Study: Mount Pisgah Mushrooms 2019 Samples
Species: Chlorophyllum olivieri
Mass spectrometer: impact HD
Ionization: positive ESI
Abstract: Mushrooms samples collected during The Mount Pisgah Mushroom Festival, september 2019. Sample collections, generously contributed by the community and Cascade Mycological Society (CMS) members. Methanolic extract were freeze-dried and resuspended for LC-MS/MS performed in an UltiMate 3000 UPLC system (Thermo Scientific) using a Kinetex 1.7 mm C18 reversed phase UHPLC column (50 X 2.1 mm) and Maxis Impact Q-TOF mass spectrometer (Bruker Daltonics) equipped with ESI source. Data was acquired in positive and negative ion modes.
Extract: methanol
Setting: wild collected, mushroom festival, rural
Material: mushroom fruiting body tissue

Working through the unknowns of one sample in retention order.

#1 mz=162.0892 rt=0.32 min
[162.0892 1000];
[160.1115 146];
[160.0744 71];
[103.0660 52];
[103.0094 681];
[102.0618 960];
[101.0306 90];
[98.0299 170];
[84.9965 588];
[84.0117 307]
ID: No confident match or formula.

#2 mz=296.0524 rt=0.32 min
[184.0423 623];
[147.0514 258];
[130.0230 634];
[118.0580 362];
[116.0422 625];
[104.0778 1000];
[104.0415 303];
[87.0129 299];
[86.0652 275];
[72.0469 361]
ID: No confident match or formula.

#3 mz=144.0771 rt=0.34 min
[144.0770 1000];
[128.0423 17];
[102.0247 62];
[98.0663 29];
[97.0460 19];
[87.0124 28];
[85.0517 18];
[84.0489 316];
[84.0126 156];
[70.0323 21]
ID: Best ion formula, uncertain: C5H10N3O2+.

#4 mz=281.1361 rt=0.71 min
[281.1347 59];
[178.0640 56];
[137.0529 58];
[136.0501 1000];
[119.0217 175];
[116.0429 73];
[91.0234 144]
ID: Best ion formula, uncertain: C11H17N6O3+. (p = 0.65).
Assigned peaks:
  136.0501 C6H6N3O+
  281.1347 C11H17N6O3+ precursor

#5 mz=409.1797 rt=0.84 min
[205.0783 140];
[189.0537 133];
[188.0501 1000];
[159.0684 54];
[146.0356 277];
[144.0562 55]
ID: Not annotated.

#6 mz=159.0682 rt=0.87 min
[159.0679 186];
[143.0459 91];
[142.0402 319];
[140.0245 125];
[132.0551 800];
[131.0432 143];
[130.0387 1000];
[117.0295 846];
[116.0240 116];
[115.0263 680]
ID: Mass differences fit NH3 to 142.0402.

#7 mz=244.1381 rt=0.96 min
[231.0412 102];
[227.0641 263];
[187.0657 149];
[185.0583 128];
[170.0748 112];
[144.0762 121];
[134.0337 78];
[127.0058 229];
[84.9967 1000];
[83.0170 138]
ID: Small ions: 144.0762 C5H10N3O2+.

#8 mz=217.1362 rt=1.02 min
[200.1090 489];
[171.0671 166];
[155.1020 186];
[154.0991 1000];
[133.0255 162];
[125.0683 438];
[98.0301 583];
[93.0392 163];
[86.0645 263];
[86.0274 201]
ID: Mass differences fit NH3 to 200.1090.

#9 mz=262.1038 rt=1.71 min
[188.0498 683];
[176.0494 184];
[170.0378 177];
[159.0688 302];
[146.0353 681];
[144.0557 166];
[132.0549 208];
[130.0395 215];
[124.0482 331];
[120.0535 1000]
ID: Best ion formula, uncertain: C10H12N7O2+. A better scan would help confirm this. Much of the strong signal is not assigned to this ion.

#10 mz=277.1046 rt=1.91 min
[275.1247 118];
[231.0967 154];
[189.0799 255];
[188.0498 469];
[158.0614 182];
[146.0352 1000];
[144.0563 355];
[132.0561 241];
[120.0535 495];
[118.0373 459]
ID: Reads as calcium adduct ion (CaC13H21N2S+). (p = 0.50)

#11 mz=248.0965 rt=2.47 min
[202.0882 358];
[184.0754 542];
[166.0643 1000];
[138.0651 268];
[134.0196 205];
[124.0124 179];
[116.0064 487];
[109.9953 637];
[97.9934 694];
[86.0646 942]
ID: Unassigned.

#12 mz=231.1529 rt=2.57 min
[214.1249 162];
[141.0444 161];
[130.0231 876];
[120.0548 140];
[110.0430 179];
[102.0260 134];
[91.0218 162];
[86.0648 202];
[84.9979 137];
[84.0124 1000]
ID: Mass differences fit NH3 to 214.1249.

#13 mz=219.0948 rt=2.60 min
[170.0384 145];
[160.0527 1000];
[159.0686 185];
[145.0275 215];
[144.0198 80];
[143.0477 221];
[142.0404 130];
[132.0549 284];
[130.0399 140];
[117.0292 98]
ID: Unknown.

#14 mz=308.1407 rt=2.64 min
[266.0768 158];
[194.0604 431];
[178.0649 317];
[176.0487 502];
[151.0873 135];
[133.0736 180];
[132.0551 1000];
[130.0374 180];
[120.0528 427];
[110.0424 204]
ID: Small ions: 132.0551 C7H6N3+. Formula candidates: C18H18N3O2+, score 0.09.

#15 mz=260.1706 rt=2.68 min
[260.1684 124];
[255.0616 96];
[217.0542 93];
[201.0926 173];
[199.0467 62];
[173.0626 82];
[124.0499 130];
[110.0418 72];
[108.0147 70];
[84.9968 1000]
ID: Unassigned.
